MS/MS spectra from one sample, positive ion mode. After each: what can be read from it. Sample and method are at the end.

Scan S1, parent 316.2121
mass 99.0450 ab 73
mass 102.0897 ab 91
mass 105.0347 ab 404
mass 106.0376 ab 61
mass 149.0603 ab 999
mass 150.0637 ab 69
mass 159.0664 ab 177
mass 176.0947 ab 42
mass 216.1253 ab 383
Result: [M+H]+ of C16H29NO5; a weak lead is COC(=O)CCC(=O)OCCN1C(C)(C)CC(O)CC1(C)C or something close to it. A better scan would help confirm this. Observed at 1.5 min.
Possible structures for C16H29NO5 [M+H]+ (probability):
COC(=O)CCC(=O)OCCN1C(C)(C)CC(O)CC1(C)C (0.33)
C=C(CC(=O)OC)OOCCN1C(C)(C)CC(O)CC1(C)C (0.06)
COC(=O)CCC(=O)OCCN1C(C)(C)CCC(O)C1(C)C (0.04)
something else (0.57)
Annotated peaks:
216.1253 C10H18NO4+ (loss of C6H12O)
159.0664 C7H11O4+ (loss of C9H19NO)
149.0603 C9H9O2+ (loss of C7H21NO3)
105.0347 C7H5O+
102.0897 C5H12NO+
99.0450 C5H7O2+

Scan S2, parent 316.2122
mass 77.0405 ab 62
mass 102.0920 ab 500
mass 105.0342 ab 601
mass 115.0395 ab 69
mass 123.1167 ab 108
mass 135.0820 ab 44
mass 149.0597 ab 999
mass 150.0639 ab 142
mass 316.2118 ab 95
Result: A weak lead: CAR 9:1;O, C16H29NO5, [M+H]+. A better scan would help confirm this. Observed at 2.4 min.
Annotated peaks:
316.2118 C16H30NO5+ precursor
149.0597 C9H9O2+ (loss of C7H21NO3)
135.0820 C9H11O+ (loss of C7H19NO4)
123.1167 C9H15+ (loss of C7H15NO5)
115.0395 C5H7O3+
105.0342 C7H5O+
102.0920 C5H12NO+
77.0405 C6H5+

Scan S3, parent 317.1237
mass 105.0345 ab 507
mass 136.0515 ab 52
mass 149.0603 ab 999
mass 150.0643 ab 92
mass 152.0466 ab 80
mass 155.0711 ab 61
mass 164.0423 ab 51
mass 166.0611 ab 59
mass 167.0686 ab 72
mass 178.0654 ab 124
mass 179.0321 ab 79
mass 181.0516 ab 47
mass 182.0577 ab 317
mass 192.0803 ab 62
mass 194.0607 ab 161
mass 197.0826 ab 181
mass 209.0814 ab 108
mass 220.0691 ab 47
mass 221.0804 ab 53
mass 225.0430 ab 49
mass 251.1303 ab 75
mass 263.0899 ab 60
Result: Ion C14H21O8+, likely [M+H]+ of C14H20O8; structure open. A better scan would help confirm this. Observed at 2.6 min.
Annotated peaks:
263.0899 C14H15O5+ (loss of 3 H2O)
221.0804 C12H13O4+ (loss of C2H8O4)
209.0814 C11H13O4+ (loss of C3H8O4)
197.0826 C10H13O4+ (loss of C4H8O4)
181.0516 C9H9O4+ (loss of C5H12O4)
167.0686 C9H11O3+ (loss of C5H10O5)
155.0711 C8H11O3+ (loss of C6H10O5)
149.0603 C9H9O2+ (loss of C5H12O6)
105.0345 C7H5O+

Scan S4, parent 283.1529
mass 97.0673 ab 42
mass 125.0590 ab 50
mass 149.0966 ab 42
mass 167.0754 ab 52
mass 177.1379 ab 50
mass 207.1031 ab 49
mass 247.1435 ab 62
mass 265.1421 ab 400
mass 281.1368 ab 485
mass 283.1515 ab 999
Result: Ion formula probably C13H24NaO5+. A better scan would help confirm this. Observed at 2.8 min.

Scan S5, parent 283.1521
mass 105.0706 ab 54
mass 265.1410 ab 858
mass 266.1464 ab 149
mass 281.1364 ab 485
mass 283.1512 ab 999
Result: Ion formula probably C13H24NaO5+. Observed at 2.8 min.
Annotated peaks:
283.1512 C13H24NaO5+ precursor
265.1410 C13H22NaO4+ (loss of H2O)
105.0706 C8H9+ (loss of C5H15NaO5)

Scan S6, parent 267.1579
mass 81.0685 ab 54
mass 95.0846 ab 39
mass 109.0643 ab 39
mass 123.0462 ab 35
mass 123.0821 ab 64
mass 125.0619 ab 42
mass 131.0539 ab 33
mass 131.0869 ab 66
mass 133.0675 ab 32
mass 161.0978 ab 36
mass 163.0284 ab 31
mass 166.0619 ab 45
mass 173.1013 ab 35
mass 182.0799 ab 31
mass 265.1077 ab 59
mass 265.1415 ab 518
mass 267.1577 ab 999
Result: The ion is C15H23O4+. A better scan would help confirm this. Observed at 3.3 min.

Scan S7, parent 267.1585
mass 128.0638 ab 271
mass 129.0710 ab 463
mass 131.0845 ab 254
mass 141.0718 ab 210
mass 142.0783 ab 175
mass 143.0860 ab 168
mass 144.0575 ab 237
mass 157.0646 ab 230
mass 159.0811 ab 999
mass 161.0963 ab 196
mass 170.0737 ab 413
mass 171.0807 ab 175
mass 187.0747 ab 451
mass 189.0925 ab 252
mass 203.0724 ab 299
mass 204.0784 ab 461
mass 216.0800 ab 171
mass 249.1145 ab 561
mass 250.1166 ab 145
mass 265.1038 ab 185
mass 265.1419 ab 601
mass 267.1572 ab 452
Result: The ion is C15H23O4+. Observed at 3.3 min.

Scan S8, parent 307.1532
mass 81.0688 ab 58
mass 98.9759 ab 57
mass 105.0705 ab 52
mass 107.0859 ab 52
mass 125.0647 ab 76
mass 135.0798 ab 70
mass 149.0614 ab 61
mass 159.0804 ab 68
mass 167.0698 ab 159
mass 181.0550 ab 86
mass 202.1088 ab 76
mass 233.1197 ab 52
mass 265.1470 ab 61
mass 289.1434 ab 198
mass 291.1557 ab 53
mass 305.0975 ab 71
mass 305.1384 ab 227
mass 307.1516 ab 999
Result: Ion formula probably C15H24NaO5+. This ion alone may not settle the call. Observed at 3.3 min.
Annotated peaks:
307.1516 C15H24NaO5+ precursor
289.1434 C15H22NaO4+ (loss of H2O)
265.1470 C15H21O4+ (loss of H3NaO)
233.1197 C14H17O3+ (loss of CH7NaO2)
159.0804 C11H11O+ (loss of C4H13NaO4)
149.0614 C9H9O2+ (loss of C6H15NaO3)
107.0859 C8H11+
105.0705 C8H9+

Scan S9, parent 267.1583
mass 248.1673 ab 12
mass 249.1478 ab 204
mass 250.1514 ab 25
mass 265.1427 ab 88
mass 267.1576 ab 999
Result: [M+Na]+ of C13H24O4; a weak lead is Brassylic acid, O=C(O)CCCCCCCCCCCC(=O)O or something close to it. Observed at 3.4 min.
Possible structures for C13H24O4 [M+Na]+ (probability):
Brassylic acid, O=C(O)CCCCCCCCCCCC(=O)O (0.41)
7-Megastigmene-3,5,6,9-tetraol, CC(O)C=CC1(O)C(C)(C)CC(O)CC1(C)O (0.03)
something else (0.56)
Annotated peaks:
267.1576 C13H24NaO4+ precursor
249.1478 C13H22NaO3+ (loss of H2O)

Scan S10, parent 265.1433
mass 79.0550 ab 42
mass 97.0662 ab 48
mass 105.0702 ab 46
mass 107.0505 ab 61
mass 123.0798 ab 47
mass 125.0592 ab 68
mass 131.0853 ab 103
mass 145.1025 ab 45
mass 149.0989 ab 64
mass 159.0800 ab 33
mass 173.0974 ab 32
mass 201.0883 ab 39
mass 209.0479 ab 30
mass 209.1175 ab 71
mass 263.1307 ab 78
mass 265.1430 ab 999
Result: Ion C15H21O4+, likely [M+H]+ of C15H20O4; structure open. Observed at 3.6 min.
Annotated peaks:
265.1430 C15H21O4+ precursor
209.1175 C12H17O3+ (loss of C3H4O)
173.0974 C12H13O+ (loss of C3H8O3)
159.0800 C11H11O+ (loss of C4H10O3)
145.1025 C11H13+ (loss of C4H8O4)
131.0853 C10H11+ (loss of C5H10O4)
125.0592 C7H9O2+ (loss of C8H12O2)
123.0798 C8H11O+ (loss of C7H10O3)
107.0505 C7H7O+ (loss of C8H14O3)
105.0702 C8H9+ (loss of C7H12O4)
97.0662 C6H9O+ (loss of C9H12O3)
79.0550 C6H7+ (loss of C9H14O4)

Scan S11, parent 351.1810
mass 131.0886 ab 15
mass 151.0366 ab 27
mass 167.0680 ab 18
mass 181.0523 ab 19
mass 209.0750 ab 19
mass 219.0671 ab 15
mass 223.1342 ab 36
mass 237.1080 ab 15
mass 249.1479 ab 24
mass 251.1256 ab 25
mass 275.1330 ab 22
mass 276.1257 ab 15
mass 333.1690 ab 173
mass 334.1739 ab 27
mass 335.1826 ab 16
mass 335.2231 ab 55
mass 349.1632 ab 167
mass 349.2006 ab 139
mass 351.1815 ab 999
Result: Ion formula probably C17H28NaO6+. Observed at 3.7 min.

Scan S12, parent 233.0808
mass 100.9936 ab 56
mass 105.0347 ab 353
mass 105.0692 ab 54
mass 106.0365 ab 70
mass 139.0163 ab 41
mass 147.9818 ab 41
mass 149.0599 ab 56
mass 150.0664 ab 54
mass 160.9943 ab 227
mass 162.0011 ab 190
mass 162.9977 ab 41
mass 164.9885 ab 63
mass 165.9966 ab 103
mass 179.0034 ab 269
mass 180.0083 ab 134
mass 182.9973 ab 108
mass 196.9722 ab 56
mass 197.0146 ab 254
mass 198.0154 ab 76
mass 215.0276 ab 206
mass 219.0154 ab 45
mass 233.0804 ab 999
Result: [M+Na]+ of C11H14O4; best candidate, uncertain: 2-(2-Hydroxyethoxy)ethyl benzoate, O=C(OCCOCCO)c1ccccc1. Some main peaks are unassigned, so the spectrum may be mixed. Observed at 3.8 min.

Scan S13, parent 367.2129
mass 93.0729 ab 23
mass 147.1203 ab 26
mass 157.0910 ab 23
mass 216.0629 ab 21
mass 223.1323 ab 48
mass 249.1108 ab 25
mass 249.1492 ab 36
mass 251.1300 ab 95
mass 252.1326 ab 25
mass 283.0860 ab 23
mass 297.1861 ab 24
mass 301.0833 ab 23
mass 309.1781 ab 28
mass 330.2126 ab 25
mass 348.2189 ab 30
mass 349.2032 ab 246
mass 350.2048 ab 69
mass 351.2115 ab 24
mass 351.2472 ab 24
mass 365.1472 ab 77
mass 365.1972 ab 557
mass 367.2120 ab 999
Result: Ion formula probably C18H32NaO6+. Observed at 3.8 min.

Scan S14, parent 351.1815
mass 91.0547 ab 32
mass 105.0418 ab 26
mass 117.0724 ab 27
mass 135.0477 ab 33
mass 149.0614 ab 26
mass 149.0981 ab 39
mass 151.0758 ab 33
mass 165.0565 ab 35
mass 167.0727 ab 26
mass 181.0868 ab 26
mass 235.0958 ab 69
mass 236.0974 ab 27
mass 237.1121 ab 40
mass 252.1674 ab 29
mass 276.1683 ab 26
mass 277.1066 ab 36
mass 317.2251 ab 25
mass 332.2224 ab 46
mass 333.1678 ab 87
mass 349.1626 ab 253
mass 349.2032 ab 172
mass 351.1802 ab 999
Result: Ion formula probably C17H28NaO6+. A better scan would help confirm this. Observed at 3.8 min.

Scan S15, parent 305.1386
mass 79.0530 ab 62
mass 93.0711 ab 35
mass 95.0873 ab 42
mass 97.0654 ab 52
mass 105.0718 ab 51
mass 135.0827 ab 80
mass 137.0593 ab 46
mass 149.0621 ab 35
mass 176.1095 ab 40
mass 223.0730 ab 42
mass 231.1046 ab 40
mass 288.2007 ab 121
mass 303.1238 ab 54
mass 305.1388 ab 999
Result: Ion formula probably C15H22NaO5+. A better scan would help confirm this. Observed at 3.8 min.
Possible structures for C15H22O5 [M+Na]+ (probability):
2-[2-(2-ethoxyethoxy)ethoxy]ethyl benzoate, CCOCCOCCOCCOC(=O)c1ccccc1 (0.20)
something else (0.80)
Annotated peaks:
305.1388 C15H22NaO5+ precursor
231.1046 C14H15O3+ (loss of CH7NaO2)
105.0718 C8H9+
97.0654 C6H9O+
95.0873 C7H11+
93.0711 C7H9+

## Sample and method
Organism: Homo sapiens
MS platform: maXis
Study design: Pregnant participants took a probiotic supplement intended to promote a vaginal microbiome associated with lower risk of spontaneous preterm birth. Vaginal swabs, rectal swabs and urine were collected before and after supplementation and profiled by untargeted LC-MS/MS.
This injection: material: rectal swab; method: C18 RP-UHPLC, positive, Bruker maXis Impact; treatment: after probiotic supplement; clinical group: pregnant
Project: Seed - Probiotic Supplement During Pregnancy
